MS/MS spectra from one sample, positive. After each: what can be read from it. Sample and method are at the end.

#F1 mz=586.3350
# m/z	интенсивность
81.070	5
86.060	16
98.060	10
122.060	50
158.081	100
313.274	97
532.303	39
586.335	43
Neutral losses: 3 H2O to 532.303. Small ions: 158.081 C7H12NO3+, 122.060 C7H8NO+, 98.060 C5H8NO+, 86.060 C4H8NO+, 81.070 C6H9+. Tentative formulas, best first: C26H53NO11P+ (100% of fragment height); C33H48NO8+ (100% of fragment height); C31H49NNaO8+ (100% of fragment height). Elutes at 12.5 min.

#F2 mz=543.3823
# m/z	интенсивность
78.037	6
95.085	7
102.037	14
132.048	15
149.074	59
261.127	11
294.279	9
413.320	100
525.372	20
Ion C29H55N2O5S+, likely [M+H]+ of C29H54N2O5S; structure open. Likely class: Fatty Acyls. A better scan would help confirm this. Estimated probability 0.87. Elutes at 16.3 min.
Possible structures for C29H54N2O5S [M+H]+ (probability): CCCCCCCCC=CCCCCCCCC(=O)SCCNC(=O)CCNC(=O)C(O)C(C)(C)CO (in silico) (0.14) | not listed (0.86)
Peak formulas, by exact mass: 525.372 = C29H53N2O4S+ loss of H2O | 413.320 = C23H45N2O2S+ | 294.279 = C19H36NO+ | 149.074 = C5H13N2OS+ | 132.048 = C5H10NOS+ | 102.037 = C4H8NS+ | 95.085 = C7H11+ | 78.037 = C2H8NS+

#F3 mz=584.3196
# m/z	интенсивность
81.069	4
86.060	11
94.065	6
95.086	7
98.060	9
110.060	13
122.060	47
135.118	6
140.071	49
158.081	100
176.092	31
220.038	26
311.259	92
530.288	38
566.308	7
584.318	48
Ion C26H51NO11P+, likely [M+H]+ of C26H50NO11P; structure open. Estimated probability 0.72. Elutes at 11.7 min.
Peak formulas, by exact mass: 584.318 = C26H51NO11P+ precursor | 566.308 = C26H49NO10P+ loss of H2O | 530.288 = C26H45NO8P+ loss of 3 H2O | 311.259 = C19H35O3+ | 220.038 = C7H11NO5P+ | 176.092 = C7H14NO4+ | 158.081 = C7H12NO3+ | 140.071 = C7H10NO2+ | 122.060 = C7H8NO+ | 110.060 = C6H8NO+ | 98.060 = C5H8NO+ | 95.086 = C7H11+ | 94.065 = C6H8N+ | 86.060 = C4H8NO+ | 81.069 = C6H9+

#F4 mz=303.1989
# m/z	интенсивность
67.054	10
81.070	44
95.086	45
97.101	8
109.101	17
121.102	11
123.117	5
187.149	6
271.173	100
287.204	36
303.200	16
Neutral losses: CH4O to 271.173. Tentative formulas, best first: C16H31O3S+ (100% of fragment height). Assuming C16H31O3S+: assigned ions: 271.173 C15H27O2S+, 187.149 C14H19+, 123.117 C9H15+, 109.101 C8H13+, 97.101 C7H13+, 95.086 C7H11+, 81.070 C6H9+, 67.054 C5H7+. Elutes at 11.2 min.

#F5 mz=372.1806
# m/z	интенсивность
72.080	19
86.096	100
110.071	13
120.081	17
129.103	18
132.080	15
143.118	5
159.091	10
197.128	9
Small ions: 159.091 C10H11N2+, 132.080 C9H10N+, 129.103 C6H13N2O+, 120.081 C8H10N+, 86.096 C5H12N+, 72.080 C4H10N+. Often a marker: 120.081 (phenylalanine immonium), 86.096 (leucine or isoleucine immonium); isomers are possible. Elutes at 5.3 min.

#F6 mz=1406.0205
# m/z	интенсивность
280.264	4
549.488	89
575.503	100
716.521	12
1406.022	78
Best ion formula, uncertain: C74H148N2NaO16P2+. Another ion of the same compound would help confirm this. Much of the strong signal is not assigned to this ion. Elutes at 18.3 min.

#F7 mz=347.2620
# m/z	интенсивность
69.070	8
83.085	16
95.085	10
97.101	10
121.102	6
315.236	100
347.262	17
Neutral losses: CH4O to 315.236. Small ions: 97.101 C7H13+, 95.085 C7H11+, 83.085 C6H11+, 69.070 C5H9+. Tentative formulas, best first: C19H39O3S+ (100% of fragment height). Elutes at 14.4 min.

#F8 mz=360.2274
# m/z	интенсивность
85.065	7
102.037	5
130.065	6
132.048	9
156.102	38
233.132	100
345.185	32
Small ions: 156.102 C8H14NO2+, 130.065 C9H8N+. Elutes at 7.4 min.

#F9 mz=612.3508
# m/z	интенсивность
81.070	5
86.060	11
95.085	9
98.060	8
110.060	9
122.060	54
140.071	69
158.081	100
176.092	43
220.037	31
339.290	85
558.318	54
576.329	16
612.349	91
Neutral losses: 2 H2O to 576.329, 3 H2O to 558.318. Tentative formulas, best first: C28H55NO11P+ (100% of fragment height); C35H50NO8+ (100% of fragment height). Top candidate: [M+H]+ of C28H54NO11P. Assuming C28H55NO11P+: assigned ions: 576.329 C28H51NO9P+, 558.318 C28H49NO8P+, 339.290 C21H39O3+, 220.037 C7H11NO5P+, 176.092 C7H14NO4+, 158.081 C7H12NO3+, 140.071 C7H10NO2+, 122.060 C7H8NO+, 110.060 C6H8NO+, 98.060 C5H8NO+, 95.085 C7H11+, 86.060 C4H8NO+, 81.070 C6H9+. Elutes at 12.8 min.

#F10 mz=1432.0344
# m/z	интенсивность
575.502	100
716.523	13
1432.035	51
Ion formula C78H149N2O16P2+; adduct and structure open. Another ion of the same compound would help confirm this. Much of the strong signal is not assigned to this ion. Elutes at 17.9 min.

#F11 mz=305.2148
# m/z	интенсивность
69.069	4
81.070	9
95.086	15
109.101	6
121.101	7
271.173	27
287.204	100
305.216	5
Ion C16H33O3S+, likely [M+H]+ of C16H32O3S; structure open. Estimated probability 0.70. Elutes at 11.1 min.
Peak formulas, by exact mass: 305.216 = C16H33O3S+ precursor | 287.204 = C16H31O2S+ loss of H2O | 271.173 = C15H27O2S+ loss of CH6O | 109.101 = C8H13+ | 95.086 = C7H11+ | 81.070 = C6H9+ | 69.069 = C5H9+

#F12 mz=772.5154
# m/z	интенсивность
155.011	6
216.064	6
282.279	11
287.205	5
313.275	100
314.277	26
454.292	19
Best ion formula, uncertain: C41H75NO10P+. Estimated probability 0.56. Elutes at 12.8 min.
Peak formulas, by exact mass: 454.292 = C21H45NO7P+ | 313.275 = C19H37O3+ | 282.279 = C18H36NO+ | 216.064 = C5H15NO6P+ | 155.011 = C3H8O5P+

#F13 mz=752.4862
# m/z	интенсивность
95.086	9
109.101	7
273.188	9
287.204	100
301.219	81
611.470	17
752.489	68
Neutral losses: C2H8NO4P to 611.470. Small ions: 109.101 C8H13+, 95.086 C7H11+. Elutes at 16.4 min.

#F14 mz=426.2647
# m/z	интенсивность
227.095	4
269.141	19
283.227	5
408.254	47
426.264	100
Ion C26H36NO4+, likely [M+H]+ of C26H35NO4; structure open. A better scan would help confirm this. Estimated probability 0.74. Elutes at 10.8 min.
Possible structures for C26H35NO4 [M+H]+ (probability): Piriprost, CCCCCC(O)C=CC1c2cc(CCCCC(=O)O)n(-c3ccccc3)c2CC1O (0.36) | not listed (0.64)
Peak formulas, by exact mass: 426.264 = C26H36NO4+ precursor | 408.254 = C26H34NO3+ loss of H2O | 283.227 = C17H31O3+ | 269.141 = C17H19NO2+•

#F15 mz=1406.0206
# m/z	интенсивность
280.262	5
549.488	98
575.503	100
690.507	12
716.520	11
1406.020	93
Best ion formula, uncertain: C74H148N2NaO16P2+. Another ion of the same compound would help confirm this. Much of the strong signal is not assigned to this ion. Elutes at 17.8 min.

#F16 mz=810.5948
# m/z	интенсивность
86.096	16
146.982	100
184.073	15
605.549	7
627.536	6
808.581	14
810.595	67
Probably PC O-36:2;O, C44H86NO8P, as [M+Na]+. A better scan would help confirm this. Estimated probability 0.72. Elutes at 17.1 min.
Peak formulas, by exact mass: 810.595 = C44H86NNaO8P+ precursor | 627.536 = C41H71O4+ | 146.982 = C2H5NaO4P+ | 86.096 = C5H12N+

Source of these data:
Sample origin: Vibrio
MS platform: impact II
Preparation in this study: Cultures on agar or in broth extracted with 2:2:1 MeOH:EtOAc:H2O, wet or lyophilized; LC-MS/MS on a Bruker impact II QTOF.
Run details: strain: Ps1-H3; medium: agar; extract: Wet
Study: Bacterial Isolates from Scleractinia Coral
